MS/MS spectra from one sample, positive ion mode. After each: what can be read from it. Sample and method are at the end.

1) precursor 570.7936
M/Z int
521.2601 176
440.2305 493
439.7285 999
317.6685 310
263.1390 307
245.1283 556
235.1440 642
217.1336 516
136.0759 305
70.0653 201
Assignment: Fragments with one fitting formula: 70.0653 C4H8N+. No confident formula. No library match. RT 4.4 min.

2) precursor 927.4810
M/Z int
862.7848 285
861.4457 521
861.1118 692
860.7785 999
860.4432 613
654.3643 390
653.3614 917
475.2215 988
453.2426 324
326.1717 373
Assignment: No confident formula. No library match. RT 5.6 min.

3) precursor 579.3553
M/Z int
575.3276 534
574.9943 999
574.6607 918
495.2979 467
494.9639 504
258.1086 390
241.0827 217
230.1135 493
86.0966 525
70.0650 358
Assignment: Fragments with one fitting formula: 86.0966 C5H12N+, 70.0650 C4H8N+. No confident formula. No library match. RT 5.2 min.

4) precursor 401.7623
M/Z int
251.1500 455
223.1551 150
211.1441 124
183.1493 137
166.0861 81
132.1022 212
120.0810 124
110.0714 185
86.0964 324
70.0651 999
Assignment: Fragments with one fitting formula: 120.0810 C8H10N+, 86.0964 C5H12N+, 70.0651 C4H8N+. No confident formula. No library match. RT 5.0 min.

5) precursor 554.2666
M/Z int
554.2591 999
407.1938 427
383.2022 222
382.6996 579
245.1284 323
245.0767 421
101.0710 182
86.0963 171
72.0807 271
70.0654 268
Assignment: Fragments with one fitting formula: 101.0710 C4H9N2O+, 86.0963 C5H12N+, 72.0807 C4H10N+, 70.0654 C4H8N+. No confident formula. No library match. RT 4.0 min.

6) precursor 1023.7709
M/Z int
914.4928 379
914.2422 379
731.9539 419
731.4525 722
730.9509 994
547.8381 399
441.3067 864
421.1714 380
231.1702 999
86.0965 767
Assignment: Fragments with one fitting formula: 86.0965 C5H12N+. No confident formula. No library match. RT 5.2 min.

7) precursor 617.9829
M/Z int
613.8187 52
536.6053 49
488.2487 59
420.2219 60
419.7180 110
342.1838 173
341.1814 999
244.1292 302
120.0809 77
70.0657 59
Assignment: Fragments with one fitting formula: 120.0809 C8H10N+, 70.0657 C4H8N+. No confident formula. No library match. RT 4.3 min.

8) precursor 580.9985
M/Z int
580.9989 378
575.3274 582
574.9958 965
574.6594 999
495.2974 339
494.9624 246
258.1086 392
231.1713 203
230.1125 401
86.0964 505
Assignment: Fragments with one fitting formula: 86.0964 C5H12N+. No confident formula. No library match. RT 5.2 min.

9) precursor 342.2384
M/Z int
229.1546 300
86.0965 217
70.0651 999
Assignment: [M+H]+ of C17H31N3O4; a weak lead is diprotin A, CCC(C)C(N)C(=O)N1CCCC1C(=O)NC(C(=O)O)C(C)CC or something close to it. Likely class: Carboxylic acids and derivatives. RT 4.3 min.
Assigned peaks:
- 229.1546 C11H21N2O3+
- 86.0965 C5H12N+
- 70.0651 C4H8N+
Structure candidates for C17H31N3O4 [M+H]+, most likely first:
- diprotin A, CCC(C)C(N)C(=O)N1CCCC1C(=O)NC(C(=O)O)C(C)CC, p=0.61
- Ile-Pro-Leu, CCC(C)C(N)C(=O)N1CCCC1C(=O)NC(CC(C)C)C(=O)O, p=0.04
- Leu-Pro-Ile, CCC(C)C(NC(=O)C1CCCN1C(=O)C(N)CC(C)C)C(=O)O, p=0.03
- none of these, p=0.32

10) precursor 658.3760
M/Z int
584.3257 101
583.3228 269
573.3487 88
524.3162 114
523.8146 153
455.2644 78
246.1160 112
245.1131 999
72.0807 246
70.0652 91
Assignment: Fragments with one fitting formula: 72.0807 C4H10N+, 70.0652 C4H8N+. No confident formula. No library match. RT 5.4 min.

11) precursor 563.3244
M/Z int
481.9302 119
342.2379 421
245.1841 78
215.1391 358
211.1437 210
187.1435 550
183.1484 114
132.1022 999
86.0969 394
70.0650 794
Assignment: Fragments with one fitting formula: 86.0969 C5H12N+, 70.0650 C4H8N+. No confident formula. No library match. RT 5.5 min.

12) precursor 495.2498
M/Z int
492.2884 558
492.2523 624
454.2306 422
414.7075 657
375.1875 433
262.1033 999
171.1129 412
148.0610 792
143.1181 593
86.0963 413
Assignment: Fragments with one fitting formula: 86.0963 C5H12N+. No confident formula. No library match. RT 4.3 min.

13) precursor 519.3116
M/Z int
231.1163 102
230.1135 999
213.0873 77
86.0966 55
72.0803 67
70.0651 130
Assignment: Fragments with one fitting formula: 86.0966 C5H12N+, 72.0803 C4H10N+, 70.0651 C4H8N+. No confident formula. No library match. RT 4.1 min.

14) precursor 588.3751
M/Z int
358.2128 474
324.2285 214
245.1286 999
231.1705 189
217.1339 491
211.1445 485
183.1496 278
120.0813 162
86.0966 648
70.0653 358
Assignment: [M+H]+ of C31H49N5O6; a weak lead is CCC(C)C(NC(=O)C1CCCN1C(=O)C(N)Cc1ccccc1)C(=O)NC(CC(C)C)C(=O)NC(C(=O)O)C(C)C or something close to it. Likely class: Polypeptides. RT 5.2 min.
Assigned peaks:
- 358.2128 C20H28N3O3+
- 324.2285 C17H30N3O3+
- 245.1286 C14H17N2O2+
- 231.1705 C11H23N2O3+
- 217.1339 C13H17N2O+
- 211.1445 C11H19N2O2+
- 183.1496 C10H19N2O+
- 120.0813 C8H10N+
- 86.0966 C5H12N+
- 70.0653 C4H8N+
Structure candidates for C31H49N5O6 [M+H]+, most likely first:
- CCC(C)C(NC(=O)C(NC(=O)C1CCCN1C(=O)C(N)Cc1ccccc1)C(C)CC)C(=O)NC(C(=O)O)C(C)C, p=0.30
- CCC(C)C(NC(=O)C1CCCN1C(=O)C(N)Cc1ccccc1)C(=O)NC(CC(C)C)C(=O)NC(C(=O)O)C(C)C, p=0.08
- none of these, p=0.62

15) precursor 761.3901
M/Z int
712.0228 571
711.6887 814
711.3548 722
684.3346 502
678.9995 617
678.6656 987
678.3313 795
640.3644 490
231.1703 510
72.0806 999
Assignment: Fragments with one fitting formula: 72.0806 C4H10N+. No confident formula. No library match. RT 4.7 min.

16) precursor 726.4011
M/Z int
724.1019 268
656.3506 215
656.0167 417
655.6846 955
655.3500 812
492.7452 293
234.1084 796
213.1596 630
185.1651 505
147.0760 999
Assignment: Fragments with one fitting formula: 147.0760 C5H11N2O3+. No confident formula. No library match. RT 4.2 min.

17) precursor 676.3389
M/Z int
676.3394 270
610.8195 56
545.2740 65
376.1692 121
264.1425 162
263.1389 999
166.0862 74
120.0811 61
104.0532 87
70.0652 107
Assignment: Fragments with one fitting formula: 120.0811 C8H10N+, 70.0652 C4H8N+. No confident formula. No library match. RT 4.8 min.

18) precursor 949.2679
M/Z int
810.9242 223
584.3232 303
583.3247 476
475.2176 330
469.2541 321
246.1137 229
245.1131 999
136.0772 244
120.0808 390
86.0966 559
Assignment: Fragments with one fitting formula: 136.0772 C8H10NO+, 120.0808 C8H10N+, 86.0966 C5H12N+. No confident formula. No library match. RT 5.7 min.

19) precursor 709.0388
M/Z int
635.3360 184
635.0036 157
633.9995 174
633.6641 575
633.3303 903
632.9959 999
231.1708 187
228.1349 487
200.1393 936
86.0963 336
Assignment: Fragments with one fitting formula: 86.0963 C5H12N+. No confident formula. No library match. RT 5.4 min.

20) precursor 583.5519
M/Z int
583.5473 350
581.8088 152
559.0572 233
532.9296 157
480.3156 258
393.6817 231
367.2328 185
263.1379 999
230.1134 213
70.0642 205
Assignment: Fragments with one fitting formula: 70.0642 C4H8N+. No confident formula. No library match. RT 4.2 min.

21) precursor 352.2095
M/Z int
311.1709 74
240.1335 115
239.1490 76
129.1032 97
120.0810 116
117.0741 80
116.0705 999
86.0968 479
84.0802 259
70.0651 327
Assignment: Fragments with one fitting formula: 120.0810 C8H10N+, 116.0705 C5H10NO2+, 86.0968 C5H12N+, 84.0802 C5H10N+, 70.0651 C4H8N+. No confident formula. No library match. RT 4.2 min.

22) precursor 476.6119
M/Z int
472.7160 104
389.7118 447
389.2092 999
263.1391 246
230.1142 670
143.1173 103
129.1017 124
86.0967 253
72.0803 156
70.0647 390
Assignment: Fragments with one fitting formula: 86.0967 C5H12N+, 72.0803 C4H10N+, 70.0647 C4H8N+. No confident formula. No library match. RT 4.3 min.

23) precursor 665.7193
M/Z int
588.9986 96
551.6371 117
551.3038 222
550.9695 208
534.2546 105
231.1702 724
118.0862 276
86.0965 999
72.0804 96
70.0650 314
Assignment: Fragments with one fitting formula: 118.0862 C5H12NO2+, 86.0965 C5H12N+, 72.0804 C4H10N+, 70.0650 C4H8N+. No confident formula. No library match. RT 5.3 min.

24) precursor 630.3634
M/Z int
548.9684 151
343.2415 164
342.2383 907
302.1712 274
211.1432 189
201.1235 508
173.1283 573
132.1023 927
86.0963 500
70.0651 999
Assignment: Fragments with one fitting formula: 86.0963 C5H12N+, 70.0651 C4H8N+. No confident formula. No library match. RT 5.6 min.

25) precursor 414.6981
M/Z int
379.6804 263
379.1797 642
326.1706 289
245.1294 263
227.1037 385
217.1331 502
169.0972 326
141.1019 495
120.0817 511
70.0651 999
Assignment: Fragments with one fitting formula: 120.0817 C8H10N+, 70.0651 C4H8N+. No confident formula. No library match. RT 5.1 min.

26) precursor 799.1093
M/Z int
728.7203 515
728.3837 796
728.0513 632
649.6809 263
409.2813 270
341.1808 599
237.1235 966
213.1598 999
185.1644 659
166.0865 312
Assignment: No confident formula. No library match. RT 4.6 min.

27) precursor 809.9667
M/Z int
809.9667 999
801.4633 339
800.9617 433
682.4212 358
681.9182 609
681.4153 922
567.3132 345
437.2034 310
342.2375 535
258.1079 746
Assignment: No confident formula. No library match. RT 5.1 min.

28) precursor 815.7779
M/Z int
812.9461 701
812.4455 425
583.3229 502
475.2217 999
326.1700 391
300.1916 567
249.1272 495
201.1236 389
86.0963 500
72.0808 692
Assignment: Fragments with one fitting formula: 86.0963 C5H12N+, 72.0808 C4H10N+. No confident formula. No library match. RT 5.5 min.

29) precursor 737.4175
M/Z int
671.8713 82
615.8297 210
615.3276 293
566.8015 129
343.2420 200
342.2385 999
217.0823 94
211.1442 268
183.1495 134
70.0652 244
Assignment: Fragments with one fitting formula: 70.0652 C4H8N+. No confident formula. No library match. RT 5.4 min.

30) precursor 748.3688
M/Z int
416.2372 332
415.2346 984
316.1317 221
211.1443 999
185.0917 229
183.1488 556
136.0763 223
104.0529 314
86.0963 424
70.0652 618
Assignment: [M+H]+ of C35H53N7O9S; a weak lead is CSCCC(NC(=O)C(NC(=O)C(N)C(C)O)C(C)O)C(=O)N1CCCC1C(=O)NC(CC(C)C)C(=O)NC(Cc1c[nH]c2ccccc12)C(=O)O or something close to it. Likely class: Carboxylic acids and derivatives. RT 5.0 min.
Assigned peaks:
- 211.1443 C11H19N2O2+
- 185.0917 C8H13N2O3+
- 183.1488 C10H19N2O+
- 136.0763 C8H10NO+
- 104.0529 C4H10NS+
- 86.0963 C5H12N+
- 70.0652 C4H8N+
Structure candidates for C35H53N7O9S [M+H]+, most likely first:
- CSCCC(NC(=O)C(NC(=O)C(N)C(C)O)C(C)O)C(=O)N1CCCC1C(=O)NC(CC(C)C)C(=O)NC(Cc1c[nH]c2ccccc12)C(=O)O, p=0.51
- CCC(C)C(NC(=O)C1CCCN1C(=O)C(CCSC)NC(=O)C(NC(=O)C(N)C(C)O)C(C)O)C(=O)NC(Cc1c[nH]c2ccccc12)C(=O)O (in silico), p=0.05
- none of these, p=0.44

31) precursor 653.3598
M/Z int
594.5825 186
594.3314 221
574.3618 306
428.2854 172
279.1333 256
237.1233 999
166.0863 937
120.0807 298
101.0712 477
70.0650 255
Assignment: Fragments with one fitting formula: 101.0712 C4H9N2O+, 70.0650 C4H8N+. No confident formula. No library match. RT 4.3 min.

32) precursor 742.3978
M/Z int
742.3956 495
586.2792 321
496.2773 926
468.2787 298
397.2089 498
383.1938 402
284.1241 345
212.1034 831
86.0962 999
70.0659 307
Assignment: Tentative composition C33H56N7O12+. RT 3.9 min.
Assigned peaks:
- 742.3956 C33H56N7O12+ precursor
- 586.2792 C30H40N3O9+
- 284.1241 C12H18N3O5+
- 212.1034 C9H14N3O3+
- 86.0962 C5H12N+
- 70.0659 C4H8N+
Structure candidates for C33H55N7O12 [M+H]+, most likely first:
- CCC(C)C(NC(=O)C(CCC(=O)O)NC(=O)CNC(=O)C1CCCN1C(=O)C(N)C(C)C)C(=O)NC(C(=O)NC(CCC(=O)O)C(=O)O)C(C)C, p=0.39
- none of these, p=0.61

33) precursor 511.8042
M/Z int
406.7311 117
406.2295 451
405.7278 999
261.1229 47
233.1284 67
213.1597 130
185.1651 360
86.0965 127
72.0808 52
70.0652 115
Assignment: Fragments with one fitting formula: 86.0965 C5H12N+, 72.0808 C4H10N+, 70.0652 C4H8N+. No confident formula. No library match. RT 4.7 min.

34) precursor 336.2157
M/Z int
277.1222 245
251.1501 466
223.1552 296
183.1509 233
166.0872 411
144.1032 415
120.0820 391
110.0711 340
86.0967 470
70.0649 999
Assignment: Fragments with one fitting formula: 144.1032 C7H14NO2+, 120.0820 C8H10N+, 86.0967 C5H12N+, 70.0649 C4H8N+. No confident formula. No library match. RT 5.0 min.

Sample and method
Source: Penicillium atramentosum
MS platform: impact
Treatment: monoculture (no partner)
Medium: cheese curd agar
Strain: RS17
Title: Fungi IKproject pooledbiologicalreplicates MS2
Tags: fungi
